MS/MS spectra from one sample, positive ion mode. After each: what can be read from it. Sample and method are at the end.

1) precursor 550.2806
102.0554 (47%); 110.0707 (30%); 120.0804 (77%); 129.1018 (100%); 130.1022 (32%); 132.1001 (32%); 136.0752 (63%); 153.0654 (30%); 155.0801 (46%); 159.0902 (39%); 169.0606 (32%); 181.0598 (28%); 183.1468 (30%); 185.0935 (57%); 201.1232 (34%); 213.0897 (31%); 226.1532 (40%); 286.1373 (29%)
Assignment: By mass alone: 102.0554 C4H8NO2+. RT = 237 s

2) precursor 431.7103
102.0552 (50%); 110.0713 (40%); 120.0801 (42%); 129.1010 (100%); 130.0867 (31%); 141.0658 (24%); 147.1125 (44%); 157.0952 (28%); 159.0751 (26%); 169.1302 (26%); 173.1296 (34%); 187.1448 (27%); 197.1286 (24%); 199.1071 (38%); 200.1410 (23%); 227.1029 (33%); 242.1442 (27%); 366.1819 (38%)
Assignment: By mass alone: 130.0867 C6H12NO2+, 102.0552 C4H8NO2+. RT = 207 s

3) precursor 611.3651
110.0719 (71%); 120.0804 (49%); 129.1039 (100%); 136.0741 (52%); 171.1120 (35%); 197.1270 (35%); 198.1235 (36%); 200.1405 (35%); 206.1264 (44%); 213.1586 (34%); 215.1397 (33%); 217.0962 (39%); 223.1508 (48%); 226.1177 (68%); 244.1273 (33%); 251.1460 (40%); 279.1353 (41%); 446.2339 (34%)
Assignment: Unknown. RT = 221 s

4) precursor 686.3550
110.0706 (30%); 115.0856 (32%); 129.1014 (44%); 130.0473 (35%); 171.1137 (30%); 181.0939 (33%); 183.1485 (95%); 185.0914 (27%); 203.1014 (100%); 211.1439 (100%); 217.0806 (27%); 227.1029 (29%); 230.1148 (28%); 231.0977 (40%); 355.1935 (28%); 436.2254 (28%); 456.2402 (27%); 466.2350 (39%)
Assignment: By mass alone: 115.0856 C5H11N2O+. RT = 206 s

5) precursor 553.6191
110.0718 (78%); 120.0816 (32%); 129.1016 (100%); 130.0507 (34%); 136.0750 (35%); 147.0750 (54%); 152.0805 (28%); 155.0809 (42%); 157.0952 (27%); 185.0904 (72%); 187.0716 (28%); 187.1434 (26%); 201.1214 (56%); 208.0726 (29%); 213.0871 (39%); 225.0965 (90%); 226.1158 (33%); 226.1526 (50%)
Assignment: By mass alone: 147.0750 C5H11N2O3+. RT = 241 s

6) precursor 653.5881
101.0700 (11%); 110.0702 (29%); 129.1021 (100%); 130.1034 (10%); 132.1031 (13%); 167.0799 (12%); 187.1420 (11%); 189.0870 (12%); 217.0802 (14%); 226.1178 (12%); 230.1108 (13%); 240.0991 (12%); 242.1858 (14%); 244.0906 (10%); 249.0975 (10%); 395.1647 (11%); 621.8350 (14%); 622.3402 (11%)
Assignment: By mass alone: 101.0700 C4H9N2O+. RT = 227 s

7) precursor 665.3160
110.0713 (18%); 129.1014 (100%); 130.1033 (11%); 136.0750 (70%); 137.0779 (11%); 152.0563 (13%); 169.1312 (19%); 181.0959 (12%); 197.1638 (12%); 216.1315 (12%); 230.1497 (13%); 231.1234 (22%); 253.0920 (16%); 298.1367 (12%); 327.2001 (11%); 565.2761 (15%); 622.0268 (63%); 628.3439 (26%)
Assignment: No confident match or formula. RT = 201 s

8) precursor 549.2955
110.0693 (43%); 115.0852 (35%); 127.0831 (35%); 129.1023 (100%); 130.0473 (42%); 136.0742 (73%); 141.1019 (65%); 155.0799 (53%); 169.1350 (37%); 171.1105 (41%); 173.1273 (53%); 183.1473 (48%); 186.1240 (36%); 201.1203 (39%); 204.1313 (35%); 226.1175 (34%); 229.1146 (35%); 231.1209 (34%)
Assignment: By mass alone: 115.0852 C5H11N2O+. RT = 234 s

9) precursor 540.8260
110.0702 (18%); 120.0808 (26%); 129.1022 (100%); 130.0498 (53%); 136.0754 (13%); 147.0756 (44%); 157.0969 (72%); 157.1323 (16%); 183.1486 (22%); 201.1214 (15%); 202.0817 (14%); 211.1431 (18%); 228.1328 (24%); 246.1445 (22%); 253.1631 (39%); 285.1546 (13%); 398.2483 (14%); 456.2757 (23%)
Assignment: By mass alone: 147.0756 C5H11N2O3+, 130.0498 C5H8NO3+. RT = 244 s

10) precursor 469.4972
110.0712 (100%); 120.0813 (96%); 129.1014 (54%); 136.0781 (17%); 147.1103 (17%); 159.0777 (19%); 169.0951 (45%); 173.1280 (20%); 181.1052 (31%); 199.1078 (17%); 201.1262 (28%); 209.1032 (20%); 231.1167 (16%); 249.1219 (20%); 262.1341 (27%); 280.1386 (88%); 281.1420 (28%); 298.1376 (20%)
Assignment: Unknown. RT = 238 s

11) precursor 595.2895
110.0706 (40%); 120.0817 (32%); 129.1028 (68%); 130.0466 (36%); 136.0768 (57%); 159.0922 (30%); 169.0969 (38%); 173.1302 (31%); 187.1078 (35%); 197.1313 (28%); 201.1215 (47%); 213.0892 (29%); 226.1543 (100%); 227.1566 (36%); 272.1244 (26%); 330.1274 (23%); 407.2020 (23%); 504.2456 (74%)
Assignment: Not annotated. RT = 247 s

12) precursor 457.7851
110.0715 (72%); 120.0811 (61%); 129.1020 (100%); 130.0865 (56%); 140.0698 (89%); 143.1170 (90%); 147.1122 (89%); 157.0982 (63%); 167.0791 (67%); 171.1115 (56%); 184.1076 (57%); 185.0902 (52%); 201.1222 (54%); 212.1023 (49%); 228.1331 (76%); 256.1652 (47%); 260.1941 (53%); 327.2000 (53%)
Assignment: By mass alone: 147.1122 C6H15N2O2+, 130.0865 C6H12NO2+. RT = 203 s

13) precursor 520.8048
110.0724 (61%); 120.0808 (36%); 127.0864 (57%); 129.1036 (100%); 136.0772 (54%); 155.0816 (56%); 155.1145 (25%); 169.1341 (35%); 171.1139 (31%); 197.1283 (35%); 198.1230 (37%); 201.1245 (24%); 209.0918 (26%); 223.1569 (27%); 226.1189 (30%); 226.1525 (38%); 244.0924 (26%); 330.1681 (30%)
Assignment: By mass alone: 169.1341 C9H17N2O+. RT = 226 s

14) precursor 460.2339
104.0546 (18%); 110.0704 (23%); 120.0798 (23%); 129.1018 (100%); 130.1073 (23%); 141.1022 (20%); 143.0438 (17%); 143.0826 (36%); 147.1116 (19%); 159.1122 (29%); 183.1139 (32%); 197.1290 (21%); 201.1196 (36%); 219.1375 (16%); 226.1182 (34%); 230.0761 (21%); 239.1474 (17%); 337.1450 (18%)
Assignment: By mass alone: 147.1116 C6H15N2O2+, 143.0438 C5H7N2O3+, 110.0704 C5H8N3+. Often a marker: 110.0704 (histidine immonium); isomers are possible. RT = 235 s

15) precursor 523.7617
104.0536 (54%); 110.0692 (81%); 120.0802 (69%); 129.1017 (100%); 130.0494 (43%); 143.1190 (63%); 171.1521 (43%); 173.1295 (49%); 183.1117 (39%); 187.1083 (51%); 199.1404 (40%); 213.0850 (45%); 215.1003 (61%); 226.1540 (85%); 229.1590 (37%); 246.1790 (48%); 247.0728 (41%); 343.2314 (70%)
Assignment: By mass alone: 130.0494 C5H8NO3+. RT = 239 s

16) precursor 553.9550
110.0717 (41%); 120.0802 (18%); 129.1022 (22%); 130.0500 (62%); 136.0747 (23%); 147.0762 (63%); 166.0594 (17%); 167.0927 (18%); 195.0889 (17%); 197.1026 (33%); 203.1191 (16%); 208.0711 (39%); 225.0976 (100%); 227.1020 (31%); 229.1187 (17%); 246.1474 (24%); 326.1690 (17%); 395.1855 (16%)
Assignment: By mass alone: 130.0500 C5H8NO3+. RT = 240 s

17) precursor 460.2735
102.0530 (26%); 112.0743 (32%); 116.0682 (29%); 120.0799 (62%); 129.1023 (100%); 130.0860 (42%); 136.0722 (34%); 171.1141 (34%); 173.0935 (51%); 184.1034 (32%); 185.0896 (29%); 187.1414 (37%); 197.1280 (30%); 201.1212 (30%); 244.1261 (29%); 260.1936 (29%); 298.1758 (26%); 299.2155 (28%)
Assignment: Not annotated. RT = 200 s

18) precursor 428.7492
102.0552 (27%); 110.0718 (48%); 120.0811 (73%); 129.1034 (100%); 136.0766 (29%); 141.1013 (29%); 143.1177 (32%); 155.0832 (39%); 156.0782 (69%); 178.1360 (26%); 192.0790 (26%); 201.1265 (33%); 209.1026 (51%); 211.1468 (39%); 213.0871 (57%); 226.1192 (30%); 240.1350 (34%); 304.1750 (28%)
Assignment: By mass alone: 102.0552 C4H8NO2+. RT = 226 s

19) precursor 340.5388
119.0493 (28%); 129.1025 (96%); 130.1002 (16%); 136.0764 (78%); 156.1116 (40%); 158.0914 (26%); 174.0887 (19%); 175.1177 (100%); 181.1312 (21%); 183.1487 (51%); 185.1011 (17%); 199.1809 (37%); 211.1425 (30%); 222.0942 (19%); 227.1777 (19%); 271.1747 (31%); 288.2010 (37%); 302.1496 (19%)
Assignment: By mass alone: 136.0764 C8H10NO+. Often a marker: 136.0764 (tyrosine immonium); isomers are possible. RT = 233 s

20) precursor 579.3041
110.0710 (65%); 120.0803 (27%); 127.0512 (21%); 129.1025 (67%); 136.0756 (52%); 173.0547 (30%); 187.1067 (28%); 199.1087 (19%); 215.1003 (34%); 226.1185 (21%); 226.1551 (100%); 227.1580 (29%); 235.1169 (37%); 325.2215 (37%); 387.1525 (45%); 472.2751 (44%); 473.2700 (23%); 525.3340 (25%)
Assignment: By mass alone: 173.0547 C6H9N2O4+. RT = 243 s

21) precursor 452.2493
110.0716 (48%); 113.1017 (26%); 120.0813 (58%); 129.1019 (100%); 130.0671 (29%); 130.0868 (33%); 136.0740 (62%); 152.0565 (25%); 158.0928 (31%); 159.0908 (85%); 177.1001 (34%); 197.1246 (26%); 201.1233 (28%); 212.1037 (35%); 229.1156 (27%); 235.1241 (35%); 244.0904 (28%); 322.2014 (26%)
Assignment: By mass alone: 159.0908 C10H11N2+, 130.0868 C6H12NO2+. Often a marker: 159.0908 (tryptophan immonium); isomers are possible. RT = 219 s

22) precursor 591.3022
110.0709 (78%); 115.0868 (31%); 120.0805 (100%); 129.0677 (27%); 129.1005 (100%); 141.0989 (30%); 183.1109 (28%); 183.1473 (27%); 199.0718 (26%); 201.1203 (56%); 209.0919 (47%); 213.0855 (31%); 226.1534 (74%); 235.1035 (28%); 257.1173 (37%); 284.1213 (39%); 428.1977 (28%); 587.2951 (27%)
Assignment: By mass alone: 115.0868 C5H11N2O+. RT = 239 s

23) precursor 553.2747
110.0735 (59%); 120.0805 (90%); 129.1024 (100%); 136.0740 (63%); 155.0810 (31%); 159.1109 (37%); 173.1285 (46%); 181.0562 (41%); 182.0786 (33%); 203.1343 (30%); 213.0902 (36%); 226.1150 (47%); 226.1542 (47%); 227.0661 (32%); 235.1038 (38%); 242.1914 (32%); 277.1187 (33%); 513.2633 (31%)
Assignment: Unassigned. RT = 237 s

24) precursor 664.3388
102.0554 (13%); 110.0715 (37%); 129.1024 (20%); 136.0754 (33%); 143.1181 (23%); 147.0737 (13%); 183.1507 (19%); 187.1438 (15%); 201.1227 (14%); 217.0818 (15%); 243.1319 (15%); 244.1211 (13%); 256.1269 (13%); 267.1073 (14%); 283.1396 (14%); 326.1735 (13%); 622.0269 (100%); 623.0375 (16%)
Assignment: By mass alone: 143.1181 C7H15N2O+, 102.0554 C4H8NO2+. RT = 245 s

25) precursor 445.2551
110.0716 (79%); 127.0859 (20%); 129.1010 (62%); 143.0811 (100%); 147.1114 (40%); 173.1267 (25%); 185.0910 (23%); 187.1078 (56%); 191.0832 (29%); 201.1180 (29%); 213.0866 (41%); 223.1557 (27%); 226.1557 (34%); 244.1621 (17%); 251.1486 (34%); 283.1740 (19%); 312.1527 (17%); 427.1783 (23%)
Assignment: By mass alone: 147.1114 C6H15N2O2+. RT = 243 s

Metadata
Source: Homo sapiens
Mass spectrometer: maXis
Method: aqueous extract, maXis
Material: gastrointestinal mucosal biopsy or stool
Title: Human dataset
Keywords: Human, Gastrointestinal tract
